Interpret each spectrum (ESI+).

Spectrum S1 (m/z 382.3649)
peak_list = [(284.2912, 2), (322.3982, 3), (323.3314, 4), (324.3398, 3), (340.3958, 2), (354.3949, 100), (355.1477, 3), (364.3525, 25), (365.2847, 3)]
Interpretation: The ion is C24H48NO2+. A better scan would help confirm this. Some main peaks are unassigned, so the spectrum may be mixed. It comes off at 2041 s.

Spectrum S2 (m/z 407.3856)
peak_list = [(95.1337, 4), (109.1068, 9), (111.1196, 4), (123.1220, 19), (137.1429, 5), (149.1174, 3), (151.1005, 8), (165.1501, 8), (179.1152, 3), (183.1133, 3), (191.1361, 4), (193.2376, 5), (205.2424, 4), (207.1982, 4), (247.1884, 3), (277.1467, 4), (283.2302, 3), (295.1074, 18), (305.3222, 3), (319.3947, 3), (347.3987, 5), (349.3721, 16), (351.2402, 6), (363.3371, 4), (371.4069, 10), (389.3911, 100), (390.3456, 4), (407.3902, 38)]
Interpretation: The ion is C27H51O2+. A better scan would help confirm this. Some main peaks are unassigned, so the spectrum may be mixed. It comes off at 2042 s.

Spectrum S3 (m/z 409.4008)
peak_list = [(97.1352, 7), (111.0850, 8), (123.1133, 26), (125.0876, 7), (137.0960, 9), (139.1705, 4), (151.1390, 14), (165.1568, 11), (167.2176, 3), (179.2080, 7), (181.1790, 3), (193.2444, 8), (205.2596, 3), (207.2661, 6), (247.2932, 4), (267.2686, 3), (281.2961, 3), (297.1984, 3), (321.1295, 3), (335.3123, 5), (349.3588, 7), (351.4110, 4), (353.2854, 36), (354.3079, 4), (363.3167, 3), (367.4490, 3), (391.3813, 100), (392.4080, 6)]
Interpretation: The ion is C27H53O2+. A better scan would help confirm this. Some main peaks are unassigned, so the spectrum may be mixed. It comes off at 2044 s.

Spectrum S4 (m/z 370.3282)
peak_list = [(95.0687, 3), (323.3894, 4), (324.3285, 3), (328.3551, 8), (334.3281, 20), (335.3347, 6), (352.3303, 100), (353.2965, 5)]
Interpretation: Best ion formula, uncertain: C22H44NO3+. A better scan would help confirm this. Some main peaks are unassigned, so the spectrum may be mixed. It comes off at 2049 s.

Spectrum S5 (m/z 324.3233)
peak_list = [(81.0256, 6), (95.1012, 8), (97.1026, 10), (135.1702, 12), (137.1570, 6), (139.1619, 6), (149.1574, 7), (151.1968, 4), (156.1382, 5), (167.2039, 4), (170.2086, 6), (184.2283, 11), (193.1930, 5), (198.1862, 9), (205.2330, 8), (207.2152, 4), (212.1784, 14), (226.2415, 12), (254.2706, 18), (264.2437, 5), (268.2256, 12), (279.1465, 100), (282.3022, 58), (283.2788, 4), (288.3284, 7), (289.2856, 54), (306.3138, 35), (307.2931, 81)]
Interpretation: Best ion formula, uncertain: C21H42NO+. A better scan would help confirm this. It comes off at 2053 s.

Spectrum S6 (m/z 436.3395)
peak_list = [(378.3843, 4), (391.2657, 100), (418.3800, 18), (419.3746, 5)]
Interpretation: Best ion formula, uncertain: C26H46NO4+. A better scan would help confirm this. Some main peaks are unassigned, so the spectrum may be mixed. It comes off at 2057 s.

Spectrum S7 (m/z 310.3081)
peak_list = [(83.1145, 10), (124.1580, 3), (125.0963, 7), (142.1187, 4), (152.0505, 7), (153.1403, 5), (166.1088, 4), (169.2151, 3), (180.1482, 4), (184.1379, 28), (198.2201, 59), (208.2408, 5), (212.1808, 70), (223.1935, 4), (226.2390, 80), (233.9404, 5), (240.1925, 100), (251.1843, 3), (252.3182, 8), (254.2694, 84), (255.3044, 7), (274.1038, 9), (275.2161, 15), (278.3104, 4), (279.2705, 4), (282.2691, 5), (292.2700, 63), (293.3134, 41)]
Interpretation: Best ion formula, uncertain: C20H40NO+. It comes off at 2060 s.

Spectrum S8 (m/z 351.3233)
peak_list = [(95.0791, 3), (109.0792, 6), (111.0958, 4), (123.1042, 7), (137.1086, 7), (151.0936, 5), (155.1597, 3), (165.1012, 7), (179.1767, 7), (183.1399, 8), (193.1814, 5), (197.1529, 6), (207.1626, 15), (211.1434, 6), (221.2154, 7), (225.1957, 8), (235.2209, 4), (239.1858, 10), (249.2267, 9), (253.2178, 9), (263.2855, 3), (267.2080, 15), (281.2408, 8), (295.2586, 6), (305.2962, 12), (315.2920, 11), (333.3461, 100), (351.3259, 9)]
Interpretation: The ion is C23H43O2+. A better scan would help confirm this. Some main peaks are unassigned, so the spectrum may be mixed. It comes off at 2066 s.

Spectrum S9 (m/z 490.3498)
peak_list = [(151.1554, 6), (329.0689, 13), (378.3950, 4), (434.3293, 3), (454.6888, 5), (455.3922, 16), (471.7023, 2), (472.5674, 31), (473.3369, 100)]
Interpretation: Best ion formula, uncertain: C29H48NO5+. A better scan would help confirm this. Some main peaks are unassigned, so the spectrum may be mixed. It comes off at 2072 s.

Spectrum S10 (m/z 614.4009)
peak_list = [(91.0534, 100, "C7H7+"), (95.0851, 4, "C7H11+"), (98.9011, 2), (104.1061, 2), (105.0327, 14, "C7H5O+"), (109.1007, 4), (111.0434, 17, "C6H7O2+"), (123.1164, 4), (129.0537, 23, "C6H9O3+"), (138.1270, 5), (140.1070, 4), (140.1427, 21), (171.0809, 2), (239.2347, 6, "C16H31O+"), (363.2743, 8), (367.2769, 2), (385.2924, 8, "C22H41O5+"), (475.3970, 37), (491.7964, 2), (501.4000, 6), (502.4087, 11), (541.4872, 2), (556.4565, 3), (557.4559, 14), (558.4619, 4), (563.5180, 2), (598.4944, 16), (599.4960, 4)]
Interpretation: Best ion formula, uncertain: C36H56NO7+. It comes off at 2073 s.

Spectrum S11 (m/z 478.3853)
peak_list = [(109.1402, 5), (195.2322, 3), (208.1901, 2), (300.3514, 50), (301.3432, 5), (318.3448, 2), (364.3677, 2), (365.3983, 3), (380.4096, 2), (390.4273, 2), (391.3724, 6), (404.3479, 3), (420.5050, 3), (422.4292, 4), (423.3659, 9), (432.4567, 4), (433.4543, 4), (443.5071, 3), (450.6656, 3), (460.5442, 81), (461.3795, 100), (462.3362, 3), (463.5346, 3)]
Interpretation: Best ion formula, uncertain: C29H52NO4+. Some main peaks are unassigned, so the spectrum may be mixed. It comes off at 2076 s.

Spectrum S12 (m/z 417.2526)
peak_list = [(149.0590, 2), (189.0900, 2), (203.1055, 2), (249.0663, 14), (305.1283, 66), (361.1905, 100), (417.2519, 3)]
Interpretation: Tentative formulas, best first: C25H38O3P+ (score 0.25, explains 97%); C26H38ClO2+ (score 0.08, explains 90%). Precursor loses C4H8 to 361.1905. It comes off at 2089 s.

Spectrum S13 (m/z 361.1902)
peak_list = [(249.0664, 21, "C13H14O3P+"), (305.1284, 83, "C17H22O3P+ (C4H8 lost)"), (361.1907, 100, "C21H30O3P+ (precursor)")]
Interpretation: Best ion formula, uncertain: C21H30O3P+. Likely class: Benzene and substituted derivatives. It comes off at 2090 s.
Ranked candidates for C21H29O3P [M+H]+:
CC(C)(C)c1ccc(OP(C)(=O)Oc2ccc(C(C)(C)C)cc2)cc1: 0.13
CC(C)(C)c1ccccc1OP(C)(=O)Oc1ccccc1C(C)(C)C (in silico): 0.03
something else: 0.84

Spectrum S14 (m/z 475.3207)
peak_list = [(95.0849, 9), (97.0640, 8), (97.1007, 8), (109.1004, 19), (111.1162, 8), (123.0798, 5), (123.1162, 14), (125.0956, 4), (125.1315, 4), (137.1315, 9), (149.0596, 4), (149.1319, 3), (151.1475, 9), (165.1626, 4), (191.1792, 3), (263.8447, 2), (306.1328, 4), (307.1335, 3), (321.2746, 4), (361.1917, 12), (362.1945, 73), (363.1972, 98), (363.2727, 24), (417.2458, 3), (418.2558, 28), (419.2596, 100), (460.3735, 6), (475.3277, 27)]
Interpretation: Precursor loses C4H8 to 419.2596. Low-mass fragments fit 151.1475 C11H19+, 137.1315 C10H17+, 123.1162 C9H15+, 111.1162 C8H15+, 109.1004 C8H13+, 97.1007 C7H13+, 97.0640 C6H9O+, 95.0849 C7H11+. It comes off at 2096 s.

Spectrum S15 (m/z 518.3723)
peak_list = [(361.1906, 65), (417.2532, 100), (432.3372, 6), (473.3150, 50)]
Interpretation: Tentative formulas, best first: C31H53NO3P+ (score 0.26, explains 96%). Precursor loses C2H7N to 473.3150. It comes off at 2098 s.

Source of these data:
Sample origin: Homo sapiens
MS platform: LTQ Orbitrap Velos
Extract: MPLEx chloroform phase (lipids)
Method: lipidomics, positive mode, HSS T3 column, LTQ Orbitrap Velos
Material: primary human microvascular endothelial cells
Treatment: mock infection
Time: 24 h
Title: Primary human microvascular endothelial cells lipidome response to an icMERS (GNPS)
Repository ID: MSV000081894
